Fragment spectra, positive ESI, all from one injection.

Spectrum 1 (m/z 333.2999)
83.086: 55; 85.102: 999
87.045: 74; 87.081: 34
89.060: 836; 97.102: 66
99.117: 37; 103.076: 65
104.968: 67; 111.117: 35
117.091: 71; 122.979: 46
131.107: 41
[M+H]+ of C19H40O4; a weak lead is 2-[2-(2-tridecoxyethoxy)ethoxy]ethanol, CCCCCCCCCCCCCOCCOCCOCCO or something close to it. Class: Organooxygen compounds. RT 661 s.
Annotated peaks: 83.086 C6H11+; 85.102 C6H13+; 87.045 C4H7O2+; 97.102 C7H13+; 103.076 C5H11O2+; 117.091 C6H13O2+; 131.107 C7H15O2+

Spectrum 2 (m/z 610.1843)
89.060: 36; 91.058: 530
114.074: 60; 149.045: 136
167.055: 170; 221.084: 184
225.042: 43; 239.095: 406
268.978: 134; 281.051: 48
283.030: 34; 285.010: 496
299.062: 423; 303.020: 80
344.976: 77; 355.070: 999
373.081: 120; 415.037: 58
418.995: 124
Reads as siloxane background ion. RT 661 s.

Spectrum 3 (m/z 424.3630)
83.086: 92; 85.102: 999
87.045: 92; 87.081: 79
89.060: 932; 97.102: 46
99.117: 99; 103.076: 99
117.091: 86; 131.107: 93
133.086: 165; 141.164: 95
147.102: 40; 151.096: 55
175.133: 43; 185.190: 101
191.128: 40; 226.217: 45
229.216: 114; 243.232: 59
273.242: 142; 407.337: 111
[M+NH4]+ of C22H46O6; probably Laureth-5, CCCCCCCCCCCCOCCOCCOCCOCCOCCO or a near isomer. RT 662 s.
Annotated peaks: 83.086 C6H11+; 85.102 C6H13+; 87.045 C4H7O2+; 87.081 C5H11O+; 97.102 C7H13+; 99.117 C7H15+; 103.076 C5H11O2+; 117.091 C6H13O2+; 131.107 C7H15O2+; 141.164 C10H21+; 147.102 C7H15O3+; 151.096 C6H15O4+; 175.133 C9H19O3+; 185.190 C12H25O+; 226.217 C14H28NO+; 229.216 C14H29O2+; 407.337 C22H47O6+ loss of NH3

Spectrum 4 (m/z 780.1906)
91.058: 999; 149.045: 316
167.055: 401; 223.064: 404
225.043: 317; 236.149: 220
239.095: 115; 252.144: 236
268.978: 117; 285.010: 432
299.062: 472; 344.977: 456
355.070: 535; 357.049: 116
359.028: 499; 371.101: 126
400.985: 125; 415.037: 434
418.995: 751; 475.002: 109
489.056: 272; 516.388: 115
Reads as siloxane background ion. RT 665 s.

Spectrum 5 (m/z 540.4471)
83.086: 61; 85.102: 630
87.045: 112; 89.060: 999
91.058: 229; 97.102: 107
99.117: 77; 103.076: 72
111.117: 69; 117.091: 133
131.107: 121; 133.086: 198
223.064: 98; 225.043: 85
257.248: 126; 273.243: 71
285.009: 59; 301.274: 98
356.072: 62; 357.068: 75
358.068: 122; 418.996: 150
Ion C28H62NO8+, likely [M+NH4]+ of C28H58O8; structure open. RT 666 s.
Structure candidates for C28H58O8 [M+NH4]+, most likely first: CCCCCCCCCCCCCCOCCOCCOCCOCCOCCOCCOCCO: 44%; CCCCCCCCOCCOCCOCCOCCOCCOCCOCCOCCCCCC: 4%; something else: 52%
Annotated peaks: 83.086 C6H11+; 85.102 C6H13+; 87.045 C4H7O2+; 97.102 C7H13+; 99.117 C7H15+; 103.076 C5H11O2+; 111.117 C8H15+; 117.091 C6H13O2+; 131.107 C7H15O2+; 257.248 C16H33O2+; 273.243 C16H33O3+

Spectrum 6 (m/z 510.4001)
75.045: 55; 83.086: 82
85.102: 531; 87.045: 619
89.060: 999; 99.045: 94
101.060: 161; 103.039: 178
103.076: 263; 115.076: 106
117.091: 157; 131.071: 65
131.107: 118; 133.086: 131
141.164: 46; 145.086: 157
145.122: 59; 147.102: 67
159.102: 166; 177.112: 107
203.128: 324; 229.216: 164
Best ion formula, uncertain: C26H56NO8+. This spectrum alone may not be enough to confirm it. RT 666 s.
Structure candidates for C26H52O8 [M+NH4]+, most likely first: CCCCCCCCCCCCCC(=O)OCCOCCOCCOCCOCCOCCO: 34%; something else: 66%
Annotated peaks: 75.045 C3H7O2+; 83.086 C6H11+; 85.102 C6H13+; 87.045 C4H7O2+; 89.060 C4H9O2+; 99.045 C5H7O2+; 101.060 C5H9O2+; 103.039 C4H7O3+; 103.076 C5H11O2+; 115.076 C6H11O2+; 117.091 C6H13O2+; 131.071 C6H11O3+; 131.107 C7H15O2+; 133.086 C6H13O3+; 141.164 C10H21+; 145.086 C7H13O3+; 145.122 C8H17O2+; 147.102 C7H15O3+; 159.102 C8H15O3+; 177.112 C8H17O4+; 203.128 C10H19O4+; 229.216 C14H29O2+

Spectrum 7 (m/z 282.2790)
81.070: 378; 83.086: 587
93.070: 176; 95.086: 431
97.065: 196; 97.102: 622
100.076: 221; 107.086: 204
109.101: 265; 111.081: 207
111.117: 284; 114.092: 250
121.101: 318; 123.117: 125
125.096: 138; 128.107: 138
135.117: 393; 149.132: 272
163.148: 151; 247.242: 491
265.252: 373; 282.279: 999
Tentatively the lipid FA 18:1 amide (C18H35NO, [M+H]+). RT 667 s.
Annotated peaks: 81.070 C6H9+; 83.086 C6H11+; 93.070 C7H9+; 95.086 C7H11+; 97.065 C6H9O+; 97.102 C7H13+; 100.076 C5H10NO+; 107.086 C8H11+; 109.101 C8H13+; 111.081 C7H11O+; 111.117 C8H15+; 114.092 C6H12NO+; 121.101 C9H13+; 123.117 C9H15+; 125.096 C8H13O+; 128.107 C7H14NO+; 135.117 C10H15+; 149.132 C11H17+; 247.242 C18H31+ loss of H2O + NH3; 265.252 C18H33O+ loss of NH3; 282.279 precursor

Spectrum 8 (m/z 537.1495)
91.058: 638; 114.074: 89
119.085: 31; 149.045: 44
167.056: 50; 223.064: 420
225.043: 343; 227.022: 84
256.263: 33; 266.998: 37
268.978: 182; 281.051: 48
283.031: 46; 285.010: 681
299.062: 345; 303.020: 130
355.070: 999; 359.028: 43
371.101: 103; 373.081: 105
Reads as siloxane background ion. RT 667 s.

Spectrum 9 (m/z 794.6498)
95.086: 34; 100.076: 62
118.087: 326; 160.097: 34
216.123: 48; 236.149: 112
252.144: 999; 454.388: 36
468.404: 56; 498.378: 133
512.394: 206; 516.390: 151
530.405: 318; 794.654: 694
Best ion formula, uncertain: C47H88NO8+. RT 668 s.
Annotated peaks: 100.076 C5H10NO+; 118.087 C5H12NO2+; 216.123 C10H18NO4+; 236.149 C10H22NO5+; 252.144 C10H22NO6+; 512.394 C29H54NO6+; 516.390 C28H54NO7+; 530.405 C29H56NO7+; 794.654 precursor

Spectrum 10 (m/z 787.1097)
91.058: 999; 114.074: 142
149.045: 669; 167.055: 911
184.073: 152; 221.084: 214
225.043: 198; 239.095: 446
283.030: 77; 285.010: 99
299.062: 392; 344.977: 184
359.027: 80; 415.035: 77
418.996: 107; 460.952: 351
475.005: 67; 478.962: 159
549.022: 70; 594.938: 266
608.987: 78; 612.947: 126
Reads as siloxane background ion. RT 670 s.

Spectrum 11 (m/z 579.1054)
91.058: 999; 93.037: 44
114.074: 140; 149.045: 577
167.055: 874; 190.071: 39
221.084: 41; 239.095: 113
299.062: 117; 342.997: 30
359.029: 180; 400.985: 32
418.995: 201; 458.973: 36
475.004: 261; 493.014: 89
Reads as siloxane background ion. RT 671 s.

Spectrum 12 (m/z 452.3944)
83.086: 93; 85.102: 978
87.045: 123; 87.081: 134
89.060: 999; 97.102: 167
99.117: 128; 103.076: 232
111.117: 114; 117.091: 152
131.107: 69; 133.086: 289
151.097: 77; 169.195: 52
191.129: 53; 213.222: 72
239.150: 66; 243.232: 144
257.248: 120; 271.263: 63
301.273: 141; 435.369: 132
[M+NH4]+ of C24H50O6; a weak lead is CCCCCCCCCCCCCCOCCOCCOCCOCCOCCO or something close to it. Class: Organooxygen compounds. RT 672 s.
Annotated peaks: 83.086 C6H11+; 85.102 C6H13+; 87.045 C4H7O2+; 87.081 C5H11O+; 97.102 C7H13+; 99.117 C7H15+; 103.076 C5H11O2+; 111.117 C8H15+; 117.091 C6H13O2+; 131.107 C7H15O2+; 151.097 C6H15O4+; 169.195 C12H25+; 191.129 C9H19O4+; 213.222 C14H29O+; 239.150 C10H23O6+; 243.232 C15H31O2+; 435.369 C24H51O6+ loss of NH3

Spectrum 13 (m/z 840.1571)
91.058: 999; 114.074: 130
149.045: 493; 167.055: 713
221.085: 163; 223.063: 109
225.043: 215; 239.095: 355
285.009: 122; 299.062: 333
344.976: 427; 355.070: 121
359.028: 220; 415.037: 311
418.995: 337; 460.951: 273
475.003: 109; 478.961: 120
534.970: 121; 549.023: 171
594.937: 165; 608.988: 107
Reads as siloxane background ion. RT 672 s.

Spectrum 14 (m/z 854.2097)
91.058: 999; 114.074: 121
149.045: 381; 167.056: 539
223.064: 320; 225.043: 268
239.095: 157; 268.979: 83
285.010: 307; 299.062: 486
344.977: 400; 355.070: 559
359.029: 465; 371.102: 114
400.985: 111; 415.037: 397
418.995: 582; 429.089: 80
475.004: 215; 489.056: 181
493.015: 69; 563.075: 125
Reads as siloxane background ion. RT 679 s.

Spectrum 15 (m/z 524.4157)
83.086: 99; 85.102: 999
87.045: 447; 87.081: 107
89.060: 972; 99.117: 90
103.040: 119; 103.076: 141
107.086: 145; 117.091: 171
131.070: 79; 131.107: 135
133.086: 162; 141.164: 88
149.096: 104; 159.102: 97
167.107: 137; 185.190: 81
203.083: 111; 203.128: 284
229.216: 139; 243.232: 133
[M+NH4]+ of C27H54O8; a weak lead is C=CCOCCOCCOCCOCCOCCOCCOCCOCCCCCCCCCC or something close to it. RT 680 s.
Structure candidates for C27H54O8 [M+NH4]+, most likely first: C=CCOCCOCCOCCOCCOCCOCCOCCOCCCCCCCCCC: 30%; something else: 70%
Annotated peaks: 83.086 C6H11+; 85.102 C6H13+; 87.045 C4H7O2+; 87.081 C5H11O+; 99.117 C7H15+; 103.040 C4H7O3+; 103.076 C5H11O2+; 107.086 C8H11+; 117.091 C6H13O2+; 131.070 C6H11O3+; 131.107 C7H15O2+; 141.164 C10H21+; 149.096 C10H13O+; 159.102 C8H15O3+; 167.107 C10H15O2+; 185.190 C12H25O+; 203.128 C10H19O4+; 229.216 C14H29O2+; 243.232 C15H31O2+

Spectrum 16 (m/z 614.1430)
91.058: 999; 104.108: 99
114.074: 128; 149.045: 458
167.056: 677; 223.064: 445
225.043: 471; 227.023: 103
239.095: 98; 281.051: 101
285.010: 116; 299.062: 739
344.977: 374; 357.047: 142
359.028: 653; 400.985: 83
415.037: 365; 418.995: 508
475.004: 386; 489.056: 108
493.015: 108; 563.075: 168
Fragments with one fitting formula: 149.045 C5H9O5+, 104.108 C5H14NO+. No confident formula. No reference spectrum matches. RT 681 s.

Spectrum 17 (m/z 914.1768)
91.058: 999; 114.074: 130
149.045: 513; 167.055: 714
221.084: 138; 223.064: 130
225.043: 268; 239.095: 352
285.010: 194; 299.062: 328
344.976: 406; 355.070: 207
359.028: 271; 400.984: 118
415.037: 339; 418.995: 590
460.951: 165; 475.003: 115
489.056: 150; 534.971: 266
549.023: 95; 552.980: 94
Reads as siloxane background ion. RT 687 s.

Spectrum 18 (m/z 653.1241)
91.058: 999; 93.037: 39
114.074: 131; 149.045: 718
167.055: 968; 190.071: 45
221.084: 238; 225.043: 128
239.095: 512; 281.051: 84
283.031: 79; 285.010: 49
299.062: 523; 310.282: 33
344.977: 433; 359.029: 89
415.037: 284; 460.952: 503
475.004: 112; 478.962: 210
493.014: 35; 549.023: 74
Reads as siloxane background ion. RT 687 s.

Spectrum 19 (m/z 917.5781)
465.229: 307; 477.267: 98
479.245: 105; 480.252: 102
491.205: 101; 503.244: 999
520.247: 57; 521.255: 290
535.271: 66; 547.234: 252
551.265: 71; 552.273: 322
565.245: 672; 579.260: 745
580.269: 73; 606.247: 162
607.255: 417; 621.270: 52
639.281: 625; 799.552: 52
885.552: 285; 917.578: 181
Best ion formula, uncertain: C56H77N4O7+. RT 688 s.
Structure candidates for C56H76N4O7 [M+H]+, most likely first: C=Cc1c(C)c2cc3nc(c4c5nc(cc6[nH]c(cc1[nH]2)c(C)c6CC)C(C)=C5C(=O)OC4(OC)C(=O)OC)C(CCC(=O)OCC=C(C)CCCC(C)CCCC(C)CCCC(C)C)C3C: 27%; C=Cc1c2[nH]c(c1C)C=C1N=C(C(=C(O)C(=O)OC)C3=NC(=CC4=NC(=C2)C(C)=C4CC)C(C)=C3C(=O)OC)C(CCC(=O)OCC=C(C)CCCC(C)CCCC(C)CCCC(C)C)C1C: 4%; something else: 69%
Annotated peaks: 477.267 C31H33N4O+; 547.234 C33H31N4O4+; 551.265 C33H35N4O4+; 552.273 C30H38N3O7+; 565.245 C33H33N4O5+; 579.260 C34H35N4O5+; 606.247 C35H34N4O6+•; 607.255 C35H35N4O6+; 639.281 C36H39N4O7+; 885.552 C55H73N4O6+ loss of CH4O; 917.578 precursor

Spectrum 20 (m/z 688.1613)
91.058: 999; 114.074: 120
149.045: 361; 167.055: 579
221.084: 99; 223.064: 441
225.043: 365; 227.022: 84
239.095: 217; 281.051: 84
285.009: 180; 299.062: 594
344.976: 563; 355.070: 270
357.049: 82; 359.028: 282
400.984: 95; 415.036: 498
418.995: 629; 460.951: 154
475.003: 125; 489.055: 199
Reads as siloxane background ion. RT 689 s.

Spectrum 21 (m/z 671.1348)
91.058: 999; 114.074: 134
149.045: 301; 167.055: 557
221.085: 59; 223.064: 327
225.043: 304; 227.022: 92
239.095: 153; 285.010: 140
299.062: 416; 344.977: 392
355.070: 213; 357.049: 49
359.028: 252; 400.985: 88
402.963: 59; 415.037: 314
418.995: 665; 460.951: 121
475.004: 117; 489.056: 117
Reads as siloxane background ion. RT 689 s.

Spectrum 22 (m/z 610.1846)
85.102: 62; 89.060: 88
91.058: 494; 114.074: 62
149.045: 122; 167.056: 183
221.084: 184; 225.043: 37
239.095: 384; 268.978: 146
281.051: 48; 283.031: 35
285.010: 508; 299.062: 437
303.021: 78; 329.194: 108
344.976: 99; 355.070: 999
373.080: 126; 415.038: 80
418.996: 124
Reads as siloxane background ion. RT 691 s.

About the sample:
Source given for the study: environmental samples
MS platform: Q Exactive
Preparation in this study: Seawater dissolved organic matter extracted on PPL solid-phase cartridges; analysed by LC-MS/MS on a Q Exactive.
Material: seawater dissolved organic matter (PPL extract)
Setting: coastal survey (SMART)
Extract: PPL solid phase extraction
Project: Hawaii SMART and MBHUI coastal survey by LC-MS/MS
Tags: DOM, Hawaii, Non-targeted LC-MS/MS
